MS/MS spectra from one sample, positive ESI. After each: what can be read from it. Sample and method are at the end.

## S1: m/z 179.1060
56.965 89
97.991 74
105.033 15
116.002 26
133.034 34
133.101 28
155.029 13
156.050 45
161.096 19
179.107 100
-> Likely formula C11H14O2 ([M+H]+, ion C11H15O2+). Some main peaks are unassigned, so the spectrum may be mixed. Observed at 237 s.

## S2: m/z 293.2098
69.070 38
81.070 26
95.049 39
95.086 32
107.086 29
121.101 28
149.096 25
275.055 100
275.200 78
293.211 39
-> Composition C18H29O3+; not identified further. (p = 0.99). Observed at 238 s.
Peak assignments: 293.211 C18H29O3+ (precursor) | 275.200 C18H27O2+ | 149.096 C10H13O+ | 121.101 C9H13+ | 107.086 C8H11+ | 95.086 C7H11+ | 95.049 C6H7O+ | 81.070 C6H9+ | 69.070 C5H9+

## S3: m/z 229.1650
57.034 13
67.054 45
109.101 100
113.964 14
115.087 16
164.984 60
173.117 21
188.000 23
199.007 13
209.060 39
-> Composition C10H21N4O2+; not identified further. A better scan would help confirm this. (p = 0.97). Observed at 239 s.
Peak assignments: 115.087 C5H11N2O+ | 109.101 C8H13+ | 67.054 C5H7+ | 57.034 C3H5O+
Candidates for C5H10N2O [2M+H]+, with the chance of each: N-Nitrosopiperidine (NPIP), O=NN1CCCCC1, p=0.15 | 1,3-Dimethyl-2-imidazolidinone, CN1CCN(C)C1=O, p=0.06 | none of these, p=0.79

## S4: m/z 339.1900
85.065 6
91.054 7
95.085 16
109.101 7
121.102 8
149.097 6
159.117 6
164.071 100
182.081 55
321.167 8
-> Ion formula probably C17H27N2O5+. (p = 0.51). Observed at 240 s.
Peak assignments: 182.081 C9H12NO3+ | 164.071 C9H10NO2+ | 159.117 C12H15+ | 149.097 C10H13O+ | 121.102 C9H13+ | 109.101 C8H13+ | 95.085 C7H11+ | 91.054 C7H7+ | 85.065 C5H9O+

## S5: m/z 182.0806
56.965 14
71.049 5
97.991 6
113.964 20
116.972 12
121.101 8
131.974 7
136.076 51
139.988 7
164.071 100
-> Ion formula probably C9H12NO3+. (p = 0.89). Observed at 240 s.
Peak assignments: 164.071 C9H10NO2+ | 136.076 C8H10NO+ | 71.049 C4H7O+

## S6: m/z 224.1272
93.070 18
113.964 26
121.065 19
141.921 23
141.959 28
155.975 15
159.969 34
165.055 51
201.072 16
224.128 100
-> Composition C12H18NO3+; not identified further. A better scan would help confirm this. Observed at 243 s.

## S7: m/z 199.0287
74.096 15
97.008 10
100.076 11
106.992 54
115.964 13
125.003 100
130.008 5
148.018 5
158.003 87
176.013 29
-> Unknown. Observed at 243 s.

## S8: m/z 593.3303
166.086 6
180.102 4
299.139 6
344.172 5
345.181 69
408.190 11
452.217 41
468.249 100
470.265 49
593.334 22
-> Tentatively Urobilinogen, CCC1=C(C)C(Cc2[nH]c(Cc3[nH]c(CC4NC(=O)C(C)=C4CC)c(C)c3CCC(=O)O)c(CCC(=O)O)c2C)NC1=O (C33H44N4O6, [M+H]+). (p = 0.55). Observed at 243 s.
Peak assignments: 593.334 C33H45N4O6+ (precursor) | 470.265 C26H36N3O5+ | 468.249 C26H34N3O5+ | 452.217 C25H30N3O5+ | 408.190 C23H26N3O4+ | 345.181 C19H25N2O4+ | 299.139 C17H19N2O3+ | 180.102 C10H14NO2+ | 166.086 C9H12NO2+
Candidates for C33H44N4O6 [M+H]+, with the chance of each: Urobilinogen, CCC1=C(C)C(Cc2[nH]c(Cc3[nH]c(CC4NC(=O)C(C)=C4CC)c(C)c3CCC(=O)O)c(CCC(=O)O)c2C)NC1=O, p=0.55 | CCC=C(C)C(Cc1[nH]c(C=C2N=C(CC3NC(=O)C(C)=C3CC)C(C)=C2CCC(=O)O)c(CCC(=O)O)c1C)NC=O, p=0.04 | CCC1=C(C)C(Cc2[nH]c(Cc3[nH]c(CC4NC(=O)C(CC)=C4C)c(C)c3CCC(=O)O)c(CCC(=O)O)c2C)NC1=O, p=0.04 | none of these, p=0.37

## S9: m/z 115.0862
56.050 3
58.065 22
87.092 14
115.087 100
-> Tentatively 1,3-Dimethyl-2-imidazolidinone, CN1CCN(C)C1=O (C5H10N2O, [M+H]+). (p = 0.68). Observed at 245 s.
Peak assignments: 115.087 C5H11N2O+ (precursor) | 87.092 C4H11N2+ | 58.065 C3H8N+ | 56.050 C3H6N+
Candidates for C5H10N2O [M+H]+, with the chance of each: 1,3-Dimethyl-2-imidazolidinone, CN1CCN(C)C1=O, p=0.68 | 1-methylpiperazin-2-one, CN1CCNCC1=O, p=0.07 | none of these, p=0.25

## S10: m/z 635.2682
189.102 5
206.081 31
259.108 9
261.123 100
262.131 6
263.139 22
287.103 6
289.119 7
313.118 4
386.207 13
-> Tentative formulas, best first: C33H39N4O9+ (score 0.10, explains 97%). Observed at 246 s.

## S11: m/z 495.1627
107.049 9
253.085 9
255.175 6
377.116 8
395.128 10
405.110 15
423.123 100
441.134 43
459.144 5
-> Ion formula probably C27H27O9+. (p = 0.51). Observed at 247 s.
Peak assignments: 459.144 C27H23O7+ | 441.134 C27H21O6+ | 423.123 C27H19O5+ | 395.128 C26H19O4+ | 377.116 C26H17O3+ | 253.085 C16H13O3+ | 107.049 C7H7O+

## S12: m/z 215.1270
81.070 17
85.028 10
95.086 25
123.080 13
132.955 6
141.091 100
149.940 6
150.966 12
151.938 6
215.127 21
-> Likely formula C11H18O4 ([M+H]+, ion C11H19O4+). (p = 0.74). Observed at 249 s.
Peak assignments: 215.127 C11H19O4+ (precursor) | 141.091 C8H13O2+ | 123.080 C8H11O+ | 95.086 C7H11+ | 85.028 C4H5O2+ | 81.070 C6H9+

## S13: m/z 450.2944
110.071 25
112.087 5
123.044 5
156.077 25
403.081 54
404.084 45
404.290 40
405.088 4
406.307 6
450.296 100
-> Composition C24H40N3O5+; not identified further. A better scan would help confirm this. Observed at 250 s.

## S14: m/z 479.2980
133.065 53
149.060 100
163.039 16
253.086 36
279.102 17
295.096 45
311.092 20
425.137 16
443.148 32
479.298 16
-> Ion formula probably C27H43O7+. (p = 0.59). Observed at 252 s.
Peak assignments: 479.298 C27H43O7+ (precursor) | 253.086 C16H13O3+ | 163.039 C9H7O3+ | 149.060 C9H9O2+ | 133.065 C9H9O+

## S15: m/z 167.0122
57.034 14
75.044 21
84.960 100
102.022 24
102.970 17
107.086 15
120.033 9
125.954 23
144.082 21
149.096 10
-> Reads as calcium adduct ion (CaC5H7N2O2+). (p = 0.60). Observed at 252 s.

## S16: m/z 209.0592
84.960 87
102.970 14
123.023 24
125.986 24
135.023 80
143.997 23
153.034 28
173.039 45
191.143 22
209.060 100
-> Mass differences fit 2 H2O to 173.039. Observed at 252 s.

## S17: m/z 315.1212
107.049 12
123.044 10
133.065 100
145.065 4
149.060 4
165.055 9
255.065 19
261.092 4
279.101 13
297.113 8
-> Tentatively 6-Hydroxyenterolactone, O=C1OCC(Cc2cccc(O)c2)C1Cc1cc(O)ccc1O or a related isomer (C18H18O5, [M+H]+). (p = 0.52). Observed at 253 s.
Peak assignments: 297.113 C18H17O4+ | 279.101 C18H15O3+ | 261.092 C18H13O2+ | 255.065 C15H11O4+ | 165.055 C9H9O3+ | 149.060 C9H9O2+ | 145.065 C10H9O+ | 133.065 C9H9O+ | 123.044 C7H7O2+ | 107.049 C7H7O+
Candidates for C18H18O5 [M+H]+, with the chance of each: 5-Hydroxyenterolactone, O=C1OCC(Cc2cccc(O)c2)C1Cc1cc(O)cc(O)c1, p=0.26 | 4'-Hydroxyenterolactone, O=C1OCC(Cc2ccc(O)c(O)c2)C1Cc1cccc(O)c1, p=0.10 | 4-Hydroxyenterolactone, O=C1OCC(Cc2cccc(O)c2)C1Cc1ccc(O)c(O)c1, p=0.08 | 6'-Hydroxyenterolactone, O=C1OCC(Cc2cc(O)ccc2O)C1Cc1cccc(O)c1, p=0.04 | 6-Hydroxyenterolactone, O=C1OCC(Cc2cccc(O)c2)C1Cc1cc(O)ccc1O, p=0.04 | none of these, p=0.48

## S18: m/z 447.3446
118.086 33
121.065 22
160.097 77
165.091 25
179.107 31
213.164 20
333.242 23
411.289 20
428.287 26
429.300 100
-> Ion formula probably C28H47O4+. A better scan would help confirm this. Some main peaks are unassigned, so the spectrum may be mixed. Observed at 253 s.

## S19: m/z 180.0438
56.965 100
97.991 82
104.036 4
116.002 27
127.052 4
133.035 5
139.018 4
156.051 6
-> Reads as calcium adduct ion (CaC6H10N3O+). (p = 0.94). Observed at 254 s.

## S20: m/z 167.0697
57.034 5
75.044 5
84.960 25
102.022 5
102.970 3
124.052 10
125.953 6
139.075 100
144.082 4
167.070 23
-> Tentatively 3,4-Dimethoxybenzaldehyde, COc1ccc(C=O)cc1OC (C9H10O3, [M+H]+). (p = 0.51). Observed at 255 s.
Peak assignments: 167.070 C9H11O3+ (precursor) | 139.075 C8H11O2+ | 75.044 C3H7O2+ | 57.034 C3H5O+
Candidates for C9H10O3 [M+H]+, with the chance of each: 3,4-Dimethoxybenzaldehyde, COc1ccc(C=O)cc1OC, p=0.51 | 3,5-Dimethoxybenzaldehyde, COc1cc(C=O)cc(OC)c1, p=0.12 | none of these, p=0.37

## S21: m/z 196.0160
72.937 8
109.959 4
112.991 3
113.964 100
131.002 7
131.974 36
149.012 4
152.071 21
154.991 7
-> Reads as iron adduct ion (FeC6H10N3O+). (p = 0.86). Observed at 256 s.

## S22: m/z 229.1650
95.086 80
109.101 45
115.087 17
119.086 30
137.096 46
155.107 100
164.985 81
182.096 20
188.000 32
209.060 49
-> Composition C10H21N4O2+; not identified further. A better scan would help confirm this. (p = 0.96). Observed at 262 s.
Peak assignments: 115.087 C5H11N2O+ | 109.101 C8H13+ | 95.086 C7H11+
Candidates for C5H10N2O [2M+H]+, with the chance of each: N-Nitrosopiperidine (NPIP), O=NN1CCCCC1, p=0.15 | 1,3-Dimethyl-2-imidazolidinone, CN1CCN(C)C1=O, p=0.06 | none of these, p=0.79

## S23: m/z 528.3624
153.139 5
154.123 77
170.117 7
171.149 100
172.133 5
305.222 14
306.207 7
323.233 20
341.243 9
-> Low-mass fragments fit 171.149 C9H19N2O+, 170.117 C9H16NO2+, 154.123 C9H16NO+. Tentative formulas, best first: C27H50N3O7+ (score 0.28, explains 98%). Observed at 262 s.

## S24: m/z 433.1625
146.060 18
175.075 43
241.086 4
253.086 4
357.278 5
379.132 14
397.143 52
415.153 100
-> Likely formula C26H24O6 ([M+H]+, ion C26H25O6+). (p = 0.74). Observed at 266 s.
Peak assignments: 415.153 C26H23O5+ | 397.143 C26H21O4+ | 379.132 C26H19O3+ | 175.075 C11H11O2+

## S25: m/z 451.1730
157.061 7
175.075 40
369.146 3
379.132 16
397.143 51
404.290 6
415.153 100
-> Ion formula probably C26H27O7+. This ion alone may not settle the call. (p = 0.70). Observed at 266 s.
Peak assignments: 415.153 C26H23O5+ | 397.143 C26H21O4+ | 379.132 C26H19O3+ | 175.075 C11H11O2+

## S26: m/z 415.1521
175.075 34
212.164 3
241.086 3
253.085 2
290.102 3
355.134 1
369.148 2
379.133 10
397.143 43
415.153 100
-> Ion formula probably C26H23O5+. (p = 0.66). Observed at 267 s.
Peak assignments: 415.153 C26H23O5+ (precursor) | 397.143 C26H21O4+ | 379.133 C26H19O3+ | 369.148 C25H21O3+ | 253.085 C16H13O3+ | 241.086 C15H13O3+ | 175.075 C11H11O2+

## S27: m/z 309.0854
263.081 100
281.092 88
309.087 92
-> [M+H]+ of C17H12N2O4, probably Flazin, O=C(O)c1cc2c([nH]c3ccccc32)c(-c2ccc(CO)o2)n1. (p = 0.76). Observed at 269 s.
Peak assignments: 309.087 C17H13N2O4+ (precursor) | 281.092 C16H13N2O3+ | 263.081 C16H11N2O2+
Candidates for C17H12N2O4 [M+H]+, with the chance of each: Flazin, O=C(O)c1cc2c([nH]c3ccccc32)c(-c2ccc(CO)o2)n1, p=0.76 | none of these, p=0.24

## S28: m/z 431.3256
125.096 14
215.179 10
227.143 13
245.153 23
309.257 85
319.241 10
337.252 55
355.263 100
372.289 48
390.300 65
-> Ion formula probably C26H43N2O3+. This ion alone may not settle the call. (p = 0.87). Observed at 273 s.
Peak assignments: 390.300 C24H40NO3+ | 372.289 C24H38NO2+ | 355.263 C24H35O2+ | 337.252 C24H33O+ | 319.241 C24H31+ | 309.257 C23H33+ | 245.153 C16H21O2+ | 227.143 C16H19O+ | 215.179 C16H23+ | 125.096 C8H13O+

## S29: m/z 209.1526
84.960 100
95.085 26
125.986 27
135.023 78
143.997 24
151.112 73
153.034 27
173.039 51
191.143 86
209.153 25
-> Composition C13H21O2+; not identified further. Observed at 274 s.

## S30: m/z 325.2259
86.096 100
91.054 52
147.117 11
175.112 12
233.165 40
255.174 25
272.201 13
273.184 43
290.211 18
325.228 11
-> [M]+ of C21H29N2O, probably Denatonium, CC[N+](CC)(CC(=O)Nc1c(C)cccc1C)Cc1ccccc1. (p = 0.83). Observed at 275 s.
Peak assignments: 325.228 C21H29N2O+ (precursor) | 272.201 C18H26NO+ | 255.174 C18H23O+ | 233.165 C14H21N2O+ | 175.112 C12H15O+ | 147.117 C11H15+ | 91.054 C7H7+ benzyl/tropylium | 86.096 C5H12N+
Candidates for C21H29N2O [M]+, with the chance of each: Denatonium, CC[N+](CC)(CC(=O)Nc1c(C)cccc1C)Cc1ccccc1, p=0.83 | none of these, p=0.17

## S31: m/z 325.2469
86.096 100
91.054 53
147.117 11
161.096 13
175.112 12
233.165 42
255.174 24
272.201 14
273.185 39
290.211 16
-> Mass differences fit H2O + NH3 to 290.211. Low-mass fragments fit 147.117 C11H15+, 91.054 C7H7+, 86.096 C5H12N+. Tentative formulas, best first: C18H33N2O3+ (score 0.11, explains 67%). Observed at 275 s.

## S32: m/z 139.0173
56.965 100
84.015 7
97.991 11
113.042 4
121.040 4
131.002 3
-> Reads as calcium adduct ion (CaC4H7N2O+). (p = 0.92). Observed at 276 s.

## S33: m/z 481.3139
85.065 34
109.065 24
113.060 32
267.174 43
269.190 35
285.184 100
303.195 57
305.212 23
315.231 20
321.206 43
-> Composition C27H45O7+; not identified further. Class: Steroids and steroid derivatives. (p = 0.99). Observed at 276 s.
Peak assignments: 321.206 C19H29O4+ | 315.231 C21H31O2+ | 305.212 C19H29O3+ | 303.195 C19H27O3+ | 113.060 C6H9O2+ | 109.065 C7H9O+ | 85.065 C5H9O+

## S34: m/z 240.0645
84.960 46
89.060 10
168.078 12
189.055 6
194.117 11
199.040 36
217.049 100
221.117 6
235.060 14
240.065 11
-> Reads as calcium adduct ion (CaC8H14N3O3+). (p = 0.84). Observed at 276 s.

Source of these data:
Species: Ovis aries
Mass spectrometer: Q Exactive
This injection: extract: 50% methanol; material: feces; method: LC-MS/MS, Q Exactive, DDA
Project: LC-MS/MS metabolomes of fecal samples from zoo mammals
Keywords: Feces
